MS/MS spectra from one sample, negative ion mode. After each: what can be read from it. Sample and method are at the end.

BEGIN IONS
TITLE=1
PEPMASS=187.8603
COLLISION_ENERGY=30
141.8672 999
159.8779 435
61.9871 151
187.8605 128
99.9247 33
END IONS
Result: Reads as inorganic or metal-containing ion. RT 5.3 min.

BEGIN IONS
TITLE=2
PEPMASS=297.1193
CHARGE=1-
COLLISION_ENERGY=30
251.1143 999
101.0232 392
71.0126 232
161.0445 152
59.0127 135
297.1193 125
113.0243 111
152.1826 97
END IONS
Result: The ion is C11H21O9-. RT 5.3 min.
Peaks: 297.1193 = precursor; 161.0445 = C6H9O5-; 113.0243 = C5H5O3-; 101.0232 = C4H5O3-; 71.0126 = C3H3O2-; 59.0127 = C2H3O2-

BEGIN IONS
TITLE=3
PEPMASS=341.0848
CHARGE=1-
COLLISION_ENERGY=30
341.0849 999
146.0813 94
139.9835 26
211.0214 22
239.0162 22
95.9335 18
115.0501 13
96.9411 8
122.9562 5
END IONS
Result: Low-mass fragments fit 146.0813 C6H12NO3-. Candidate ion formulas, none certain: C11H21N2O6S2- (87% of fragment height); C9H18N4O8P- (74% of fragment height). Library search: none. RT 5.3 min.

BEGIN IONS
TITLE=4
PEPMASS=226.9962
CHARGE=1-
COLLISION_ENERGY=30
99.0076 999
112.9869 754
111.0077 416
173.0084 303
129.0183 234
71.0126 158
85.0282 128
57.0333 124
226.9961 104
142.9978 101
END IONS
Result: Ion C6H8ClO7-, likely [M-H]- of C6H9ClO7; structure open. RT 5.3 min.
Ranked candidates: O=C1OC(C(O)CO)C2(O)OC12O as [M+Cl]-: 0.08; 5-[(1S)-1,2-dihydroxyethyl]-4-hydroperoxyoxolane-2,3-dione, O=C1OC(C(O)CO)C(OO)C1=O as [M+Cl]-: 0.07; 5-[(1S)-1,2-dihydroxyethyl]-3,3-dihydroxyoxolane-2,4-dione, O=C1OC(C(O)CO)C(=O)C1(O)O as [M+Cl]-: 0.06; O=C(O)C(O)C(O)C(Cl)C(O)C(=O)O as [M-H]- (in silico): 0.04; other: 0.75
Peaks: 226.9961 = precursor; 173.0084 = C6H5O6- (loss of H3ClO); 142.9978 = C5H3O5- (loss of CH5ClO2); 129.0183 = C5H5O4- (loss of CH3ClO3); 112.9869 = C4HO4-; 111.0077 = C5H3O3-; 99.0076 = C4H3O3-; 85.0282 = C4H5O2-; 71.0126 = C3H3O2-; 57.0333 = C3H5O-

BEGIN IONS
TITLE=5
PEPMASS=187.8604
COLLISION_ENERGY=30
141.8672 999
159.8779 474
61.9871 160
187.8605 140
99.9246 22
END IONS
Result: Reads as inorganic or metal-containing ion. RT 5.3 min.

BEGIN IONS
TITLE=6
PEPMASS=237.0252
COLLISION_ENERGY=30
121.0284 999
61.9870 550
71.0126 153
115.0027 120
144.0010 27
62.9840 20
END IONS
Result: The ion is C7H9O9-. This ion alone may not settle the call. RT 5.3 min.

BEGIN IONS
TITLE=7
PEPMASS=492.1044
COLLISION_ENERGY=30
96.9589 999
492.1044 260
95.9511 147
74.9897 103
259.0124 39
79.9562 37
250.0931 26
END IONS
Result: Likely (Methylsulfinyl)octyl glucosinolate, C[S+]([O-])CCCCCCCCC(=NOS(=O)(=O)O)SC1OC(CO)C(O)C(O)C1O or a close isomer (C16H31NO10S3, [M-H]-). Likely class: Organooxygen compounds. RT 5.4 min.
Ranked candidates for C16H31NO10S3 [M-H]-: (Methylsulfinyl)octyl glucosinolate, C[S+]([O-])CCCCCCCCC(=NOS(=O)(=O)O)SC1OC(CO)C(O)C(O)C1O: 0.34; other: 0.66
Peaks: 492.1044 = precursor; 96.9589 = HO4S-; 74.9897 = C2H3OS-

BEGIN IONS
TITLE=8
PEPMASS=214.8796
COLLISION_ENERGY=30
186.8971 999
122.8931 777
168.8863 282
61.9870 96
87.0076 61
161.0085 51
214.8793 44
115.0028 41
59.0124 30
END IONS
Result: Reads as inorganic or metal-containing ion. RT 5.4 min.

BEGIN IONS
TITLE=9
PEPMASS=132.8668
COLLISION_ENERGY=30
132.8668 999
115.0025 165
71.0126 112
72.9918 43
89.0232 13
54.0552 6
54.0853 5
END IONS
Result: Formula: undetermined. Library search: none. RT 5.4 min.

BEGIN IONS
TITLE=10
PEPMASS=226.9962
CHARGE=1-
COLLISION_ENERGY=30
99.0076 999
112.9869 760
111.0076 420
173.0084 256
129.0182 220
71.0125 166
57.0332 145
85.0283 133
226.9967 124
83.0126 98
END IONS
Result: Ion C6H8ClO7-, likely [M-H]- of C6H9ClO7; structure open. RT 5.4 min.
Ranked candidates: O=C1OC(C(O)CO)C2(O)OC12O as [M+Cl]-: 0.08; 5-[(1S)-1,2-dihydroxyethyl]-4-hydroperoxyoxolane-2,3-dione, O=C1OC(C(O)CO)C(OO)C1=O as [M+Cl]-: 0.07; 5-[(1S)-1,2-dihydroxyethyl]-3,3-dihydroxyoxolane-2,4-dione, O=C1OC(C(O)CO)C(=O)C1(O)O as [M+Cl]-: 0.06; O=C(O)C(O)C(O)C(Cl)C(O)C(=O)O as [M-H]- (in silico): 0.04; other: 0.75
Peaks: 226.9967 = precursor; 173.0084 = C6H5O6- (loss of H3ClO); 129.0182 = C5H5O4- (loss of CH3ClO3); 112.9869 = C4HO4-; 111.0076 = C5H3O3-; 99.0076 = C4H3O3-; 85.0283 = C4H5O2-; 83.0126 = C4H3O2-; 71.0125 = C3H3O2-; 57.0332 = C3H5O-

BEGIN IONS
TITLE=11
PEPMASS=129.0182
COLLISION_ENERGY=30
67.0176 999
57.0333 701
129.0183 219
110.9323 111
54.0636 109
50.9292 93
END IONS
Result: The ion is C5H5O4-. A better scan would help confirm this. RT 5.4 min.
Peaks: 129.0183 = precursor; 67.0176 = C4H3O- (loss of CH2O3); 57.0333 = C3H5O- (loss of C2O3)

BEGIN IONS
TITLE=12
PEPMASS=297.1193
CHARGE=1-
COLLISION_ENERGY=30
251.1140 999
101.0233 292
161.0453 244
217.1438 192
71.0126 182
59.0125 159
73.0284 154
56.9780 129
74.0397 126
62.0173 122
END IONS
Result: The ion is C11H21O9-. RT 5.4 min.

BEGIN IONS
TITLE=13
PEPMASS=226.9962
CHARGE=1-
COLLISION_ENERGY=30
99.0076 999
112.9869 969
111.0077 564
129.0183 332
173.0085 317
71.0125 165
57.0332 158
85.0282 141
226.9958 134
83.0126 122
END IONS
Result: Ion C6H8ClO7-, likely [M-H]- of C6H9ClO7; structure open. RT 5.4 min.
Ranked candidates: O=C1OC(C(O)CO)C2(O)OC12O as [M+Cl]-: 0.08; 5-[(1S)-1,2-dihydroxyethyl]-4-hydroperoxyoxolane-2,3-dione, O=C1OC(C(O)CO)C(OO)C1=O as [M+Cl]-: 0.07; 5-[(1S)-1,2-dihydroxyethyl]-3,3-dihydroxyoxolane-2,4-dione, O=C1OC(C(O)CO)C(=O)C1(O)O as [M+Cl]-: 0.06; O=C(O)C(O)C(O)C(Cl)C(O)C(=O)O as [M-H]- (in silico): 0.04; other: 0.75
Peaks: 226.9958 = precursor; 173.0085 = C6H5O6- (loss of H3ClO); 129.0183 = C5H5O4- (loss of CH3ClO3); 112.9869 = C4HO4-; 111.0077 = C5H3O3-; 99.0076 = C4H3O3-; 85.0282 = C4H5O2-; 83.0126 = C4H3O2-; 71.0125 = C3H3O2-; 57.0332 = C3H5O-

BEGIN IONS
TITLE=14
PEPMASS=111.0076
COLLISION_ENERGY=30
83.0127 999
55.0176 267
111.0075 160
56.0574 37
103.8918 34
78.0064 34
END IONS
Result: Mass differences fit CO to 83.0127. Low-mass fragments fit 83.0127 C4H3O2-, 55.0176 C3H3O-. Formula: undetermined. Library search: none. RT 5.5 min.

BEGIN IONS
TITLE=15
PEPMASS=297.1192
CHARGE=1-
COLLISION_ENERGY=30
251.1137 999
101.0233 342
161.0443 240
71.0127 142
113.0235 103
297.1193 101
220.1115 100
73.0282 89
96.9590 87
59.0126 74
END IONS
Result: The ion is C11H21O9-. A better scan would help confirm this. RT 5.5 min.

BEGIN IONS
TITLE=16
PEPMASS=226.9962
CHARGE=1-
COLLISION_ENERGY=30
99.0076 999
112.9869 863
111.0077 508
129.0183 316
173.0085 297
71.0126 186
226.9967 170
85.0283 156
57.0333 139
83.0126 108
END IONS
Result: Ion C6H8ClO7-, likely [M-H]- of C6H9ClO7; structure open. RT 5.5 min.
Ranked candidates: O=C1OC(C(O)CO)C2(O)OC12O as [M+Cl]-: 0.08; 5-[(1S)-1,2-dihydroxyethyl]-4-hydroperoxyoxolane-2,3-dione, O=C1OC(C(O)CO)C(OO)C1=O as [M+Cl]-: 0.07; 5-[(1S)-1,2-dihydroxyethyl]-3,3-dihydroxyoxolane-2,4-dione, O=C1OC(C(O)CO)C(=O)C1(O)O as [M+Cl]-: 0.06; O=C(O)C(O)C(O)C(Cl)C(O)C(=O)O as [M-H]- (in silico): 0.04; other: 0.75
Peaks: 226.9967 = precursor; 173.0085 = C6H5O6- (loss of H3ClO); 129.0183 = C5H5O4- (loss of CH3ClO3); 112.9869 = C4HO4-; 111.0077 = C5H3O3-; 99.0076 = C4H3O3-; 85.0283 = C4H5O2-; 83.0126 = C4H3O2-; 71.0126 = C3H3O2-; 57.0333 = C3H5O-

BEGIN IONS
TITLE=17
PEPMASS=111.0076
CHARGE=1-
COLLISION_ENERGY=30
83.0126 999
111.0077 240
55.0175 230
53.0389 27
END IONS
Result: Best ion formula, uncertain: C5H3O3-. RT 5.5 min.
Peaks: 111.0077 = precursor; 83.0126 = C4H3O2- (loss of CO); 55.0175 = C3H3O- (loss of C2O2)

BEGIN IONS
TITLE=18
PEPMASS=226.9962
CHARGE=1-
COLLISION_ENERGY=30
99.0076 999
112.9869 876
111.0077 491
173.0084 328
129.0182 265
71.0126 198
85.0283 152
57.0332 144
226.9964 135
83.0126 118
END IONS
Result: Ion C6H8ClO7-, likely [M-H]- of C6H9ClO7; structure open. RT 5.6 min.
Ranked candidates: O=C1OC(C(O)CO)C2(O)OC12O as [M+Cl]-: 0.08; 5-[(1S)-1,2-dihydroxyethyl]-4-hydroperoxyoxolane-2,3-dione, O=C1OC(C(O)CO)C(OO)C1=O as [M+Cl]-: 0.07; 5-[(1S)-1,2-dihydroxyethyl]-3,3-dihydroxyoxolane-2,4-dione, O=C1OC(C(O)CO)C(=O)C1(O)O as [M+Cl]-: 0.06; O=C(O)C(O)C(O)C(Cl)C(O)C(=O)O as [M-H]- (in silico): 0.04; other: 0.75
Peaks: 226.9964 = precursor; 173.0084 = C6H5O6- (loss of H3ClO); 129.0182 = C5H5O4- (loss of CH3ClO3); 112.9869 = C4HO4-; 111.0077 = C5H3O3-; 99.0076 = C4H3O3-; 85.0283 = C4H5O2-; 83.0126 = C4H3O2-; 71.0126 = C3H3O2-; 57.0332 = C3H5O-

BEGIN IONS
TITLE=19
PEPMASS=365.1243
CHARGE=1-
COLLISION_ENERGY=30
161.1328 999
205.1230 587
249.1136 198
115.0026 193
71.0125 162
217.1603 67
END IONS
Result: Ion C18H21O8-, likely [M-H]- of C18H22O8; structure open. RT 5.6 min.
Peaks: 205.1230 = C13H17O2-; 161.1328 = C12H17-; 115.0026 = C4H3O4-; 71.0125 = C3H3O2-

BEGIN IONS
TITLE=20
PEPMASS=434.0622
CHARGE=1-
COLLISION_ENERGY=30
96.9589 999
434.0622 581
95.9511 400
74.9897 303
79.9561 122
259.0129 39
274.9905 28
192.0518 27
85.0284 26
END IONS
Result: Formula: undetermined. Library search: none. RT 5.6 min.

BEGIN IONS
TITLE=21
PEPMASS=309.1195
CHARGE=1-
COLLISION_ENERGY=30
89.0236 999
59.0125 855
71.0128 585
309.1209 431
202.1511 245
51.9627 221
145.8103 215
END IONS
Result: Best ion formula, uncertain: C12H21O9-. A better scan would help confirm this. RT 5.6 min.
Peaks: 89.0236 = C3H5O3-; 71.0128 = C3H3O2-; 59.0125 = C2H3O2-

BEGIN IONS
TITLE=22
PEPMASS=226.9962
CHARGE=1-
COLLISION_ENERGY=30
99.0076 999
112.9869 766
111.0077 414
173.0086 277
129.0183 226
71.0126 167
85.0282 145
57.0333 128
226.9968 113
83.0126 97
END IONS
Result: Ion C6H8ClO7-, likely [M-H]- of C6H9ClO7; structure open. RT 5.6 min.
Ranked candidates: O=C1OC(C(O)CO)C2(O)OC12O as [M+Cl]-: 0.08; 5-[(1S)-1,2-dihydroxyethyl]-4-hydroperoxyoxolane-2,3-dione, O=C1OC(C(O)CO)C(OO)C1=O as [M+Cl]-: 0.07; 5-[(1S)-1,2-dihydroxyethyl]-3,3-dihydroxyoxolane-2,4-dione, O=C1OC(C(O)CO)C(=O)C1(O)O as [M+Cl]-: 0.06; O=C(O)C(O)C(O)C(Cl)C(O)C(=O)O as [M-H]- (in silico): 0.04; other: 0.75
Peaks: 226.9968 = precursor; 173.0086 = C6H5O6- (loss of H3ClO); 129.0183 = C5H5O4- (loss of CH3ClO3); 112.9869 = C4HO4-; 111.0077 = C5H3O3-; 99.0076 = C4H3O3-; 85.0282 = C4H5O2-; 83.0126 = C4H3O2-; 71.0126 = C3H3O2-; 57.0333 = C3H5O-

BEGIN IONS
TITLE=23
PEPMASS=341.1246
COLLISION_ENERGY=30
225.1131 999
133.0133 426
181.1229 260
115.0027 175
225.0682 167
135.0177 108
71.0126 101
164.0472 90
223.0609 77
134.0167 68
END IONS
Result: Ion C16H21O8-, likely [M-H]- of C16H22O8; structure open. The spectrum may be mixed. RT 5.6 min.

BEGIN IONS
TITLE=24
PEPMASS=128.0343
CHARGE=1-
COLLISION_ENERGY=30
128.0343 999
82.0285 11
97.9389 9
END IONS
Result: Best ion formula, uncertain: C5H6NO3-. A better scan would help confirm this. RT 5.6 min.
Peaks: 128.0343 = precursor; 82.0285 = C4H4NO- (loss of CH2O2)

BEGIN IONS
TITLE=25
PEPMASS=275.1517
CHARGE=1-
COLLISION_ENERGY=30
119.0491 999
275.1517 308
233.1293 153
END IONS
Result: [M-H]- of C14H20N4O2, probably Coumaroyl agmatine, NC(N)=NCCCCNC(=O)C=Cc1ccc(O)cc1. RT 5.7 min.
Ranked candidates for C14H20N4O2 [M-H]-: Coumaroyl agmatine, NC(N)=NCCCCNC(=O)C=Cc1ccc(O)cc1: 0.76; other: 0.24
Peaks: 275.1517 = precursor; 233.1293 = C13H17N2O2- (loss of CH2N2); 119.0491 = C8H7O- (*C=Cc1ccc(O)cc1)

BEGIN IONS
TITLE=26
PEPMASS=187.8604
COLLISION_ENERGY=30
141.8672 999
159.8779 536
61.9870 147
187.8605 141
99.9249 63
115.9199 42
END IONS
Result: Reads as inorganic or metal-containing ion. RT 5.7 min.

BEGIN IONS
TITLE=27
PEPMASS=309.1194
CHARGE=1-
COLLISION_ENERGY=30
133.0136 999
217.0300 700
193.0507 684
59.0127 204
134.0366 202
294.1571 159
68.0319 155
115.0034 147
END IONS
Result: Best ion formula, uncertain: C12H21O9-. A better scan would help confirm this. RT 5.7 min.

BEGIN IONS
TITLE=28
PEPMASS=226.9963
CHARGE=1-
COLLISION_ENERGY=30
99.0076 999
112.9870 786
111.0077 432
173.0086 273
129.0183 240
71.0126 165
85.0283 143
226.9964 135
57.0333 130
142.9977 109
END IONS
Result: Ion C6H8ClO7-, likely [M-H]- of C6H9ClO7; structure open. RT 5.7 min.
Ranked candidates: O=C1OC(C(O)CO)C2(O)OC12O as [M+Cl]-: 0.08; 5-[(1S)-1,2-dihydroxyethyl]-4-hydroperoxyoxolane-2,3-dione, O=C1OC(C(O)CO)C(OO)C1=O as [M+Cl]-: 0.07; 5-[(1S)-1,2-dihydroxyethyl]-3,3-dihydroxyoxolane-2,4-dione, O=C1OC(C(O)CO)C(=O)C1(O)O as [M+Cl]-: 0.06; O=C(O)C(O)C(O)C(Cl)C(O)C(=O)O as [M-H]- (in silico): 0.04; other: 0.75
Peaks: 226.9964 = precursor; 173.0086 = C6H5O6- (loss of H3ClO); 142.9977 = C5H3O5- (loss of CH5ClO2); 129.0183 = C5H5O4- (loss of CH3ClO3); 112.9870 = C4HO4-; 111.0077 = C5H3O3-; 99.0076 = C4H3O3-; 85.0283 = C4H5O2-; 71.0126 = C3H3O2-; 57.0333 = C3H5O-

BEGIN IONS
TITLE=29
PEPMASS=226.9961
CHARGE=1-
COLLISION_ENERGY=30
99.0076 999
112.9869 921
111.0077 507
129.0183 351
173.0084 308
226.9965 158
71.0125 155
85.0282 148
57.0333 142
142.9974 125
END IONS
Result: Ion C6H8ClO7-, likely [M-H]- of C6H9ClO7; structure open. RT 5.7 min.
Ranked candidates: O=C1OC(C(O)CO)C2(O)OC12O as [M+Cl]-: 0.08; 5-[(1S)-1,2-dihydroxyethyl]-4-hydroperoxyoxolane-2,3-dione, O=C1OC(C(O)CO)C(OO)C1=O as [M+Cl]-: 0.07; 5-[(1S)-1,2-dihydroxyethyl]-3,3-dihydroxyoxolane-2,4-dione, O=C1OC(C(O)CO)C(=O)C1(O)O as [M+Cl]-: 0.06; O=C(O)C(O)C(O)C(Cl)C(O)C(=O)O as [M-H]- (in silico): 0.04; other: 0.75
Peaks: 226.9965 = precursor; 173.0084 = C6H5O6- (loss of H3ClO); 142.9974 = C5H3O5- (loss of CH5ClO2); 129.0183 = C5H5O4- (loss of CH3ClO3); 112.9869 = C4HO4-; 111.0077 = C5H3O3-; 99.0076 = C4H3O3-; 85.0282 = C4H5O2-; 71.0125 = C3H3O2-; 57.0333 = C3H5O-

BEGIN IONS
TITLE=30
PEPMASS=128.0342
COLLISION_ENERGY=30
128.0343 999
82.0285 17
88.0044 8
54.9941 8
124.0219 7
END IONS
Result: The ion is C5H6NO3-. A better scan would help confirm this. RT 5.8 min.
Peaks: 128.0343 = precursor; 88.0044 = C2H2NO3- (loss of C3H4); 82.0285 = C4H4NO- (loss of CH2O2)

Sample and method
Sample origin: Arabidopsis thaliana
Instrument: Thermo Q Exactive HF hybrid Orbitrap
Run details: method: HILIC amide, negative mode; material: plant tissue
Study: Arabidopsis Nit1 knockout metabolomics
Repository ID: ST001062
